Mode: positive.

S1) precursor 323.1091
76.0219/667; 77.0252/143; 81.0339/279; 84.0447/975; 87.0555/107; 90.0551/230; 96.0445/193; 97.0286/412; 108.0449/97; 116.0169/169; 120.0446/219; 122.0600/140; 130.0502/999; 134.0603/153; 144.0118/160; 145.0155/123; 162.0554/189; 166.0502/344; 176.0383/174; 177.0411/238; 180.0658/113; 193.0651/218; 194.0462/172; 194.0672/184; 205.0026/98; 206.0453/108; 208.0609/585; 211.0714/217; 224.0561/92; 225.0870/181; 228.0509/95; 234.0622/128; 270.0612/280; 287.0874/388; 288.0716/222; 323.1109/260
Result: Mass differences fit H2O + NH3 to 288.0716, 2 H2O to 287.0874, C5H7NO3 to 194.0672. Low-mass fragments fit 130.0502 C5H8NO3+, 108.0449 C6H6NO+, 97.0286 C5H5O2+, 96.0445 C5H6NO+, 90.0551 C3H8NO2+, 87.0555 C3H7N2O+, 84.0447 C4H6NO+, 81.0339 C5H5O+. Ranked ion formulas (unconfirmed): C12H23N2O4S2+ 0.09. Elutes at 2.7 min.

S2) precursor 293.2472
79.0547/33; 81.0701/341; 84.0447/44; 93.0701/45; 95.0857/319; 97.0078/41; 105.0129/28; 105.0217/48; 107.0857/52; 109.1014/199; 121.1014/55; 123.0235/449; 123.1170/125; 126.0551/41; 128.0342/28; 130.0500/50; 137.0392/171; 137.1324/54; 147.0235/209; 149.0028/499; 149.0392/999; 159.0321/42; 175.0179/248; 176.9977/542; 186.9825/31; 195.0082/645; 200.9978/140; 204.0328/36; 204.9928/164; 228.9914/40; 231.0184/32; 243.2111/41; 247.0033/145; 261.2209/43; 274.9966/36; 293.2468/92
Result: Tentative composition C19H33O2+. Elutes at 2.5 min.

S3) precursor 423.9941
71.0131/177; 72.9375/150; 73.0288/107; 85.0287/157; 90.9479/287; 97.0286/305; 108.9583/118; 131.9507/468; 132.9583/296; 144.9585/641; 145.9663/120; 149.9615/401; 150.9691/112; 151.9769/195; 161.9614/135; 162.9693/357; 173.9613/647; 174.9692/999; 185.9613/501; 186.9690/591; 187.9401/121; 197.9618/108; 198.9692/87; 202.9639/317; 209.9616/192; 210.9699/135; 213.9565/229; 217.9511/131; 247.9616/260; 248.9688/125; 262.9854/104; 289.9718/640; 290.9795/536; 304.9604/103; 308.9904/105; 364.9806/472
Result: Likely inorganic or metal-containing ion. Estimated probability 0.80. Elutes at 4.7 min.

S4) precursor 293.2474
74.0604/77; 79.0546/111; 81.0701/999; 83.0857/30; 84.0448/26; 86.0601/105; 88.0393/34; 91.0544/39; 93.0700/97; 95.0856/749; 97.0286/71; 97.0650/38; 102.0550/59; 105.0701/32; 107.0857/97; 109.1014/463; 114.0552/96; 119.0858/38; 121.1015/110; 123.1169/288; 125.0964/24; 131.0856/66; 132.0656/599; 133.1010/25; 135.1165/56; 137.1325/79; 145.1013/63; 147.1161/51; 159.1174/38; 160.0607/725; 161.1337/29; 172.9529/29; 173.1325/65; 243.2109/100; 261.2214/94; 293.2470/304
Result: C19H33O2+; most likely C19H32O2 as [M+H]+. No structure assigned. Class: Fatty Acyls. Estimated probability 0.89. Elutes at 4.9 min.
Peak formulas, by exact mass: 79.0546 C6H7+; 81.0701 C6H9+; 93.0700 C7H9+; 95.0856 C7H11+ (C12H22O2 lost); 97.0286 C5H5O2+ (C14H28 lost); 107.0857 C8H11+ (C11H22O2 lost); 109.1014 C8H13+ (C11H20O2 lost); 121.1015 C9H13+ (C10H20O2 lost); 123.1169 C9H15+ (C10H18O2 lost); 131.0856 C10H11+ (C9H22O2 lost); 135.1165 C10H15+ (C9H18O2 lost); 137.1325 C10H17+ (C9H16O2 lost); 145.1013 C11H13+ (C8H20O2 lost); 147.1161 C11H15+ (C8H18O2 lost); 243.2109 C18H27+ (CH6O2 lost); 261.2214 C18H29O+ (CH4O lost); 293.2470 C19H33O2+ (precursor)

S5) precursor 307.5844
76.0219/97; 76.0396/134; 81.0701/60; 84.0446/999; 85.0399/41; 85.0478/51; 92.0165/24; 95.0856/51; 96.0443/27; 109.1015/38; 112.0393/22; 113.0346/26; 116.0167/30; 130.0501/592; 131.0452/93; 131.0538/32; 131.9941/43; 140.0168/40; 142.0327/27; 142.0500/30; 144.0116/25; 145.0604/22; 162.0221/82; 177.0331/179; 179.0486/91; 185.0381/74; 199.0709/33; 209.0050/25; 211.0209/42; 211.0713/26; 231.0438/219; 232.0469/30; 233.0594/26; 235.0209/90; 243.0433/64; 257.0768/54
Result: Low-mass fragments fit 95.0856 C7H11+, 84.0446 C4H6NO+, 81.0701 C6H9+, 76.0396 C2H6NO2+. Elutes at 3.7 min.

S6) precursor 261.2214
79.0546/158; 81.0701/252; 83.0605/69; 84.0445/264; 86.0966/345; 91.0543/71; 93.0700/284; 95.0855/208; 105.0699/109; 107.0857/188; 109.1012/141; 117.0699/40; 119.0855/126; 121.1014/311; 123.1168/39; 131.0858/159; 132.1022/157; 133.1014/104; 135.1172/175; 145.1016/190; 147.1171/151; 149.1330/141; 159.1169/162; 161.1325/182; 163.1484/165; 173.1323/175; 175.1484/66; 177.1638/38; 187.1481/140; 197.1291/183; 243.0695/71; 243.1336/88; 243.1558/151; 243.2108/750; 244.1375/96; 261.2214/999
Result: Mass differences fit H2O to 243.2108. Low-mass fragments fit 173.1323 C13H17+, 163.1484 C12H19+, 161.1325 C12H17+, 159.1169 C12H15+, 149.1330 C11H17+, 147.1171 C11H15+, 145.1016 C11H13+, 135.1172 C10H15+, 133.1014 C10H13+, 131.0858 C10H11+, 123.1168 C9H15+, 121.1014 C9H13+, 119.0855 C9H11+, 117.0699 C9H9+, 109.1012 C8H13+, 107.0857 C8H11+, 105.0699 C8H9+, 95.0855 C7H11+, 93.0700 C7H9+, 91.0543 C7H7+, 81.0701 C6H9+, 79.0546 C6H7+. Elutes at 3.3 min.

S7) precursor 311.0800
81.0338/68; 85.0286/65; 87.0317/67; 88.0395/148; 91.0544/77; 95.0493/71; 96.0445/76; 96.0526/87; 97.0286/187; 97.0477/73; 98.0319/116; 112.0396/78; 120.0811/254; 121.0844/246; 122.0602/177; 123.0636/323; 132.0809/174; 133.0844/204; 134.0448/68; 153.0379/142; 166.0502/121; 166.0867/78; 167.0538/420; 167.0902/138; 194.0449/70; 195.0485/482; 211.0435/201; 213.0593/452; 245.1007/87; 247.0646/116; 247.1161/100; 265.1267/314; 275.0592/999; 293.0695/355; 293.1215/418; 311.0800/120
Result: Mass differences fit H2O to 293.0695, 2 H2O to 275.0592, CH2O2 + H2O to 247.0646. Low-mass fragments fit 132.0809 C9H10N+, 122.0602 C7H8NO+, 120.0811 C8H10N+, 112.0396 C5H6NO2+, 97.0286 C5H5O2+, 96.0445 C5H6NO+, 95.0493 C6H7O+, 91.0544 C7H7+, 88.0395 C3H6NO2+, 85.0286 C4H5O2+, 81.0338 C5H5O+. Elutes at 4.6 min.

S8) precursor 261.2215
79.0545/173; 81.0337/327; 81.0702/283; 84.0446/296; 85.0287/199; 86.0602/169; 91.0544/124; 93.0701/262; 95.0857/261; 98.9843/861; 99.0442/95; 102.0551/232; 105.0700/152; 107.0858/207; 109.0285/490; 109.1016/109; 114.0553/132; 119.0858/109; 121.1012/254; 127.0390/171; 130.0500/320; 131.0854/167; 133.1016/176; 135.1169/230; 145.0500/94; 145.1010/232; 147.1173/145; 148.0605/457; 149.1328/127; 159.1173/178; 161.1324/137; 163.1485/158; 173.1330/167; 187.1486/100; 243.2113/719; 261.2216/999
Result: Mass differences fit H2O to 243.2113. Low-mass fragments fit 173.1330 C13H17+, 163.1485 C12H19+, 161.1324 C12H17+, 159.1173 C12H15+, 149.1328 C11H17+, 147.1173 C11H15+, 145.1010 C11H13+, 135.1169 C10H15+, 133.1016 C10H13+, 131.0854 C10H11+, 121.1012 C9H13+, 119.0858 C9H11+, 109.1016 C8H13+, 107.0858 C8H11+, 105.0700 C8H9+, 95.0857 C7H11+, 93.0701 C7H9+, 91.0544 C7H7+, 81.0702 C6H9+, 81.0337 C5H5O+, 79.0545 C6H7+. Elutes at 4.8 min.

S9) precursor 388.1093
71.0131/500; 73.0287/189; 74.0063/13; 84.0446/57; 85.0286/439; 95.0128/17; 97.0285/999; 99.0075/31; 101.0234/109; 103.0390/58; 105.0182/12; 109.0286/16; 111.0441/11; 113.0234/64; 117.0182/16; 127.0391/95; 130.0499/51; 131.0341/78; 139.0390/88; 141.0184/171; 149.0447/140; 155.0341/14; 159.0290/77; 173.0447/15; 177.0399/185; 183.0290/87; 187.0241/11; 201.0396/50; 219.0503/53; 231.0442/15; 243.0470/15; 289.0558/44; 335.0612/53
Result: Tentatively Digalacturonate, O=C(O)C1OC(OC2C(C(=O)O)OC(O)C(O)C2O)C(O)C(O)C1O or a related isomer (C12H18O13, [M+NH4]+). Estimated probability 0.59. Elutes at 4.6 min.
Peak formulas, by exact mass: 71.0131 C3H3O2+; 73.0287 C3H5O2+; 85.0286 C4H5O2+; 97.0285 C5H5O2+; 101.0234 C4H5O3+; 103.0390 C4H7O3+; 113.0234 C5H5O3+; 127.0391 C6H7O3+; 131.0341 C5H7O4+; 139.0390 C7H7O3+; 141.0184 C6H5O4+; 149.0447 C5H9O5+; 159.0290 C6H7O5+; 177.0399 C6H9O6+; 183.0290 C8H7O5+; 201.0396 C8H9O6+ (C4H13NO7 lost); 219.0503 C8H11O7+ (C4H11NO6 lost); 289.0558 C11H13O9+ (CH9NO4 lost); 335.0612 C12H15O11+ (2 H2O + NH3 lost)
Possible structures for C12H18O13 [M+NH4]+ (probability): O=CC(O)C(O)C(O)C(O)C(=O)OC(C=O)C(O)C(O)C(O)C(=O)O (23%); Digalacturonate, O=C(O)C1OC(OC2C(C(=O)O)OC(O)C(O)C2O)C(O)C(O)C1O (17%); none of these (60%)

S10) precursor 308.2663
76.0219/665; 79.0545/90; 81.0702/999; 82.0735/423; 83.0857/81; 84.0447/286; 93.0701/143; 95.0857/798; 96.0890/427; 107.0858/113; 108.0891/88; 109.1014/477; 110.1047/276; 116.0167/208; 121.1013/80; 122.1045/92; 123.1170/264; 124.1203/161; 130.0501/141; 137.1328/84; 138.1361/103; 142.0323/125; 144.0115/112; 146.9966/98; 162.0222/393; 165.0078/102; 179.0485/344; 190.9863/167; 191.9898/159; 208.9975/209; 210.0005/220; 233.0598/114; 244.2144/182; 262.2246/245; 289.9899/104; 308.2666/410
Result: Tentative composition C20H35O2+. The selected precursor is its M+1 isotope peak. Elutes at 2.5 min.

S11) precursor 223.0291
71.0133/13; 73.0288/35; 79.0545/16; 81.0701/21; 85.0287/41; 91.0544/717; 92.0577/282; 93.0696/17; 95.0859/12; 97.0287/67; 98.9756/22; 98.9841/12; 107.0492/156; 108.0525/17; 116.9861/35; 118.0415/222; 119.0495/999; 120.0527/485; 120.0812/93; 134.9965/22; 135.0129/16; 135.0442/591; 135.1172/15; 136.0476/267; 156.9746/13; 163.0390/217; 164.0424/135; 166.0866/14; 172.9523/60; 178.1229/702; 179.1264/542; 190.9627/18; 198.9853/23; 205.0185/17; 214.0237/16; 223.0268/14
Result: Low-mass fragments fit 97.0287 C5H5O2+. Elutes at 4.7 min.

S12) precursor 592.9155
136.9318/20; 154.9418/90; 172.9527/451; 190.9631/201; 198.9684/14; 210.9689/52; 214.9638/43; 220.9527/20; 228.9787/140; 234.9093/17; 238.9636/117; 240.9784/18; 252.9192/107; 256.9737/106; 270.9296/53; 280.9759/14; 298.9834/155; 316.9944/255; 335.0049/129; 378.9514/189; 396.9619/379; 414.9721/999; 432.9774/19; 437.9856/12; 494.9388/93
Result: Likely inorganic or metal-containing ion. Estimated probability 0.65. Elutes at 4.0 min.

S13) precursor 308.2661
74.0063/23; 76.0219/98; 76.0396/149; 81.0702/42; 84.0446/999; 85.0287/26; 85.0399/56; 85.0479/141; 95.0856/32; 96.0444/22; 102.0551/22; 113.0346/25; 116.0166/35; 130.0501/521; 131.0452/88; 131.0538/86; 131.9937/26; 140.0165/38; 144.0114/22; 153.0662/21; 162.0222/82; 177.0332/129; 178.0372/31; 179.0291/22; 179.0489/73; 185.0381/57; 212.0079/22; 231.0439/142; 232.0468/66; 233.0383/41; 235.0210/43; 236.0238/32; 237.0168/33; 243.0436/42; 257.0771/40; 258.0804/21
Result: Low-mass fragments fit 85.0399 C3H5N2O+, 84.0446 C4H6NO+, 76.0396 C2H6NO2+. Elutes at 3.8 min.

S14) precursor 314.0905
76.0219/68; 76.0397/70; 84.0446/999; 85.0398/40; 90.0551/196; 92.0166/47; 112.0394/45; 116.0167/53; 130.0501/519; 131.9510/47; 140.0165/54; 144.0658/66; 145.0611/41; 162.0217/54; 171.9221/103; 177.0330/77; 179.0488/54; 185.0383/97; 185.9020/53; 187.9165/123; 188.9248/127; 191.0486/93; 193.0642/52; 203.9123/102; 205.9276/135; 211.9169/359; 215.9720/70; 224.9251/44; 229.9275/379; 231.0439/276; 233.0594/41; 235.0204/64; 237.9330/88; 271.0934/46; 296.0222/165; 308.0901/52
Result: Low-mass fragments fit 144.0658 C6H10NO3+, 130.0501 C5H8NO3+, 90.0551 C3H8NO2+, 84.0446 C4H6NO+, 76.0397 C2H6NO2+. Elutes at 4.5 min.

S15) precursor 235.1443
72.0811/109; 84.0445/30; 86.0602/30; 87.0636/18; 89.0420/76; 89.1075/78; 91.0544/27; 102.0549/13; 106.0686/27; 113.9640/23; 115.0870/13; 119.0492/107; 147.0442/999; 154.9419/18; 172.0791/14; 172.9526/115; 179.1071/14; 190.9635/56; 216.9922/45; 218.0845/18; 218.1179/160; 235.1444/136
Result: Likely Coumaroyl putrescin, NCCCCNC(=O)C=Cc1ccc(O)cc1 or a close isomer (C13H18N2O2, [M+H]+). Class: Cinnamic acids and derivatives. Estimated probability 0.81. Elutes at 4.9 min.
Peak formulas, by exact mass: 72.0811 C4H10N+ (C9H9NO2 lost); 89.1075 C4H13N2+ (C9H6O2 lost); 119.0492 C8H7O+ (C5H12N2O lost); 147.0442 C9H7O2+ (C4H12N2 lost); 218.1179 C13H16NO2+ (NH3 lost); 235.1444 C13H19N2O2+ (precursor)
Possible structures for C13H18N2O2 [M+H]+ (probability): Coumaroyl putrescin, NCCCCNC(=O)C=Cc1ccc(O)cc1 (44%); none of these (56%)

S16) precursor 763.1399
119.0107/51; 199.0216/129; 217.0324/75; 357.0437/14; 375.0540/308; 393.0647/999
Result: Tentative composition C24H36NaO26+. Estimated probability 0.81. Elutes at 4.7 min.
Peak formulas, by exact mass: 119.0107 C5H4NaO2+; 199.0216 C6H8NaO6+; 217.0324 C6H10NaO7+; 375.0540 C12H16NaO12+; 393.0647 C12H18NaO13+

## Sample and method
Species named by the depositors: Solanum lycopersicum
Instrument: Q Exactive
Study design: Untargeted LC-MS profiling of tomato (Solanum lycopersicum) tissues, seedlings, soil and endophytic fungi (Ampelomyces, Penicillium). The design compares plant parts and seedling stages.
Sample metadata: extract: methanol-water (1:1); method: Scherzo column, positive ESI, Q Exactive
Dataset: Tomato Endophyte Positive Mode
